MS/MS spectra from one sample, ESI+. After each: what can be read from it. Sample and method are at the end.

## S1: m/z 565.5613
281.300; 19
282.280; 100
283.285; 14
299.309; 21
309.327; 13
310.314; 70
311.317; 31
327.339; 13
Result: [M+H]+ of C36H72N2O2; probably N-[2-(hexadecanoylamino)ethyl]octadecanamide, CCCCCCCCCCCCCCCCCC(=O)NCCNC(=O)CCCCCCCCCCCCCCC or a near isomer. Confidence 0.73. Retention 501 s.
Candidates for C36H72N2O2 [M+H]+, with the chance of each: N-[2-(hexadecanoylamino)ethyl]octadecanamide, CCCCCCCCCCCCCCCCCC(=O)NCCNC(=O)CCCCCCCCCCCCCCC 0.73 | none of these 0.27

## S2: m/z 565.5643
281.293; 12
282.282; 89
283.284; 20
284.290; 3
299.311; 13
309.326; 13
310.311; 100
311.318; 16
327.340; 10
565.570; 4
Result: [M+H]+ of C36H72N2O2; probably N-[2-(hexadecanoylamino)ethyl]octadecanamide, CCCCCCCCCCCCCCCCCC(=O)NCCNC(=O)CCCCCCCCCCCCCCC or a near isomer. Confidence 0.73. Retention 504 s.
Candidates for C36H72N2O2 [M+H]+, with the chance of each: N-[2-(hexadecanoylamino)ethyl]octadecanamide, CCCCCCCCCCCCCCCCCC(=O)NCCNC(=O)CCCCCCCCCCCCCCC 0.73 | none of these 0.27

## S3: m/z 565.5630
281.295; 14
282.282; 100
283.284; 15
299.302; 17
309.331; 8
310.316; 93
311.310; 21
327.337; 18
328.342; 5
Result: [M+H]+ of C36H72N2O2; probably N-[2-(hexadecanoylamino)ethyl]octadecanamide, CCCCCCCCCCCCCCCCCC(=O)NCCNC(=O)CCCCCCCCCCCCCCC or a near isomer. Retention 507 s.

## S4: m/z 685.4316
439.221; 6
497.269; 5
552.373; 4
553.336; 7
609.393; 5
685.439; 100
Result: Best ion formula, uncertain: C42H63NaO4P+. Another ion of the same compound would help confirm this. Retention 496 s.

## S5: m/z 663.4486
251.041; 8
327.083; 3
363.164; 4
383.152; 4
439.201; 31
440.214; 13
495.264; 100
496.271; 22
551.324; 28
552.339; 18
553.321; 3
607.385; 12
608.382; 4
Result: Precursor loses C4H8 to 607.385. Likely Tris(2,4-di-tert-butylphenyl)phosphate, CC(C)(C)c1ccc(OP(=O)(Oc2ccc(C(C)(C)C)cc2C(C)(C)C)Oc2ccc(C(C)(C)C)cc2C(C)(C)C)c(C(C)(C)C)c1 (C42H63O4P, [M+H]+). Likely class: Organic phosphoric acids and derivatives. Confidence 0.82. Retention 499 s.
Candidates for C42H63O4P [M+H]+, with the chance of each: Tris(2,4-di-tert-butylphenyl)phosphate, CC(C)(C)c1ccc(OP(=O)(Oc2ccc(C(C)(C)C)cc2C(C)(C)C)Oc2ccc(C(C)(C)C)cc2C(C)(C)C)c(C(C)(C)C)c1 0.82 | none of these 0.18

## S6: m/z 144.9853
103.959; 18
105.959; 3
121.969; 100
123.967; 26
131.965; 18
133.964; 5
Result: Reads as inorganic or metal-containing ion. A better scan would help confirm this. Confidence 0.71. Retention 576 s.

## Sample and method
Instrument: micrOTOF-Q II
Study design: Hearts of C3H/HeJ mice infected with Trypanosoma cruzi were extracted into aqueous and organic fractions and profiled by LC-MS to study determinants of Chagas disease progression. Samples cover different infection durations and extract types, plus QC, blanks and check mixes.
Sample: run type: blank
Project: Determinants of Chagas disease progression
Keywords: Chagas disease, Trypanosoma cruzi, heart, cardiac, GNPS, mouse
